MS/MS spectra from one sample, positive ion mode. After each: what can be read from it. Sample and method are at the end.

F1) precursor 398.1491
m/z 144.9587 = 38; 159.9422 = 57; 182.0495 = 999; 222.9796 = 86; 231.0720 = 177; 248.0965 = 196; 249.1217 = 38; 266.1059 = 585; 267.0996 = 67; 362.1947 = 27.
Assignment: Precursor loses C5H8O4 to 266.1059. Tentatively 2-Methylthioribosyl-trans-zeatin, CSc1nc(NCC=C(C)CO)c2ncn(C3OC(CO)C(O)C3O)c2n1 (C16H23N5O5S, [M+H]+). Elutes at 802 s.
Candidates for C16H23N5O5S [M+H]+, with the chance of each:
  2-Methylthioribosyl-trans-zeatin, CSc1nc(NCC=C(C)CO)c2ncn(C3OC(CO)C(O)C3O)c2n1 0.68
  something else 0.32

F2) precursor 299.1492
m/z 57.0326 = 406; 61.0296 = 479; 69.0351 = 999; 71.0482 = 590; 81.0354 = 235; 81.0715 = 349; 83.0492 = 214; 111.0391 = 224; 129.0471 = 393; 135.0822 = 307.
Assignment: Best ion formula, uncertain: C15H23O6+. A better scan would help confirm this. Elutes at 808 s.

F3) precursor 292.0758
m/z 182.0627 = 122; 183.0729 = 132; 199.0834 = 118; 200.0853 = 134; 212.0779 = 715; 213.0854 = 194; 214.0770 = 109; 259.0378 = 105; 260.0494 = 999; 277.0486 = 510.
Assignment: Precursor loses CH4O to 260.0494. Assigned ions: 260.0494 C12H10N3O2S+, 182.0627 C9H12NOS+. Tentatively Pyrisulfoxin A, COc1cc(-c2ccccn2)nc(C=NO)c1[S+](C)[O-] or a related isomer (C13H13N3O3S, [M+H]+). Elutes at 822 s.
Candidates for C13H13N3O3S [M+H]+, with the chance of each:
  Pyrisulfoxin A, COc1cc(-c2ccccn2)nc(C=NO)c1[S+](C)[O-] 0.40
  COSc1c(OC)cc(-c2ccccn2)nc1C=NO 0.05
  something else 0.55

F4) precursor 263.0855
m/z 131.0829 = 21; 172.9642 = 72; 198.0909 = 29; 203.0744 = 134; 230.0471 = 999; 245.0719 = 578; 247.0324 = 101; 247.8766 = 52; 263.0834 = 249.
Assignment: Tentative formulas, best first: C13H12FN2O3+, score 0.26; C15H16ClO2+, score 0.12. Elutes at 825 s.

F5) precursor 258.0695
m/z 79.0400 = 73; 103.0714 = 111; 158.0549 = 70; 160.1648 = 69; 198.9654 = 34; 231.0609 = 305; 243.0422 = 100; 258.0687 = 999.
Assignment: Best ion formula, uncertain: C13H12N3OS+. Another ion of the same compound would help confirm this. Elutes at 853 s.

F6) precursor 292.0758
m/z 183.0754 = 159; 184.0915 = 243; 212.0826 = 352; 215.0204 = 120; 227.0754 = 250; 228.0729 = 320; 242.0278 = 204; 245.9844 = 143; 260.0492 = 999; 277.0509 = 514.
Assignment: Precursor loses CH4O to 260.0492. Tentatively Pyrisulfoxin A, COc1cc(-c2ccccn2)nc(C=NO)c1[S+](C)[O-] (C13H13N3O3S, [M+H]+). A better scan would help confirm this. Elutes at 860 s.
Candidates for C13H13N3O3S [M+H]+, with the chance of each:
  Pyrisulfoxin A, COc1cc(-c2ccccn2)nc(C=NO)c1[S+](C)[O-] 0.55
  COSc1c(OC)cc(-c2ccccn2)nc1C=NO 0.04
  something else 0.41

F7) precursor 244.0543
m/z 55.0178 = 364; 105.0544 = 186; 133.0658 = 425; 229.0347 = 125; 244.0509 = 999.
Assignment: The ion is C12H10N3OS+. Possibly formed in the source. Elutes at 913 s.

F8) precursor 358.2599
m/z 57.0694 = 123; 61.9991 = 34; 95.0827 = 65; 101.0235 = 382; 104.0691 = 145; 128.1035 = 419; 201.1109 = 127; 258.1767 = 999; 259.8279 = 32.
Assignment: Small ions: 104.0691 C4H10NO2+, 57.0694 C4H9+. Elutes at 926 s.

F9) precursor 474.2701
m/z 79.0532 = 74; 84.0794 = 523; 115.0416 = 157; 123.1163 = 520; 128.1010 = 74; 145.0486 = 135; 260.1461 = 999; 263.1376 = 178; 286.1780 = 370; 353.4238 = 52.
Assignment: C23H40NO9+; most likely C23H39NO9 as [M+H]+. No structure assigned. A better scan would help confirm this. Elutes at 944 s.
Candidates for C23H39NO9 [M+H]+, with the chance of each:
  COC(=O)CCC(=O)OCCOCCN1C(C)(C)CC(OC(=O)CCC(=O)OC)CC1(C)C (in silico) 0.16
  something else 0.84

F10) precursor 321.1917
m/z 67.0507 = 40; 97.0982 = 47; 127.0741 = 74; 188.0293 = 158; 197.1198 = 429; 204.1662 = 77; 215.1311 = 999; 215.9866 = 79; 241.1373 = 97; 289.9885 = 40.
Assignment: Best ion formula, uncertain: C15H29O7+. A better scan would help confirm this. Some main peaks are unassigned, so the spectrum may be mixed. Elutes at 965 s.

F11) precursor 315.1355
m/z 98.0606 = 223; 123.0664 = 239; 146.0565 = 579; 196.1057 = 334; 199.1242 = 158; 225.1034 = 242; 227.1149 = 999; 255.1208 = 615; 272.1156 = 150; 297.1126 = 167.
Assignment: Best ion formula, uncertain: C17H19N2O4+. A better scan would help confirm this. Elutes at 967 s.

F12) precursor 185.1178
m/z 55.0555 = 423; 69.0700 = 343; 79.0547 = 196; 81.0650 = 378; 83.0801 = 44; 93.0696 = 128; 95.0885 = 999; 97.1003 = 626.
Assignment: C10H17O3+; most likely C10H16O3 as [M+H]+. No structure assigned. Elutes at 969 s.
Candidates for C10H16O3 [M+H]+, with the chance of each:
  (5,5-dimethyl-2-oxocyclohexyl) acetate, CC(=O)OC1CC(C)(C)CCC1=O 0.14
  7-hydroxy-2,4-dimethylocta-2,4-dienoic acid, CC(=CCC(C)O)C=C(C)C(=O)O 0.05
  (4,4-dimethyl-2-oxocyclohexyl) acetate, CC(=O)OC1CCC(C)(C)CC1=O 0.05
  something else 0.76

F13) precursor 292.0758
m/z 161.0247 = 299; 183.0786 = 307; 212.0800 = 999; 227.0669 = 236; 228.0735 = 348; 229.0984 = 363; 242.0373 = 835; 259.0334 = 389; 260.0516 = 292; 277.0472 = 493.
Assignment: Main product ions: 242.0373 C12H8N3OS+, 229.0984 C13H13N2O2+, 212.0800 C12H10N3O+. Tentatively Pyrisulfoxin A, COc1cc(-c2ccccn2)nc(C=NO)c1[S+](C)[O-] (C13H13N3O3S, [M+H]+). Elutes at 969 s.
Candidates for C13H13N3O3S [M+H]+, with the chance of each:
  Pyrisulfoxin A, COc1cc(-c2ccccn2)nc(C=NO)c1[S+](C)[O-] 0.67
  something else 0.33

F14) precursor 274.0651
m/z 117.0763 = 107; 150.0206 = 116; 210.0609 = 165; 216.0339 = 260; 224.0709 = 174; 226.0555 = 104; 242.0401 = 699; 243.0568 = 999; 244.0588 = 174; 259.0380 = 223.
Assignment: Precursor loses CH4O to 242.0401. Best ion formula, uncertain: C13H12N3O2S+. Another ion of the same compound would help confirm this. Elutes at 973 s.

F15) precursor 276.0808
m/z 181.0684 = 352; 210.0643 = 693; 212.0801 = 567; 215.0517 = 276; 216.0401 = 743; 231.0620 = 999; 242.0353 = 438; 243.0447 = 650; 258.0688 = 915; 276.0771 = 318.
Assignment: Precursor loses H2O to 258.0688. The ion is C13H14N3O2S+. A better scan would help confirm this. Elutes at 997 s.

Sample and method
Sample origin: Nocardia sp.
MS platform: 6530A Q-TOF LC/MS
Latitude and longitude as deposited: 26.59 N, 102.03 W
Strain: CC227C
Study: Mexican Actinobacterial Isolates
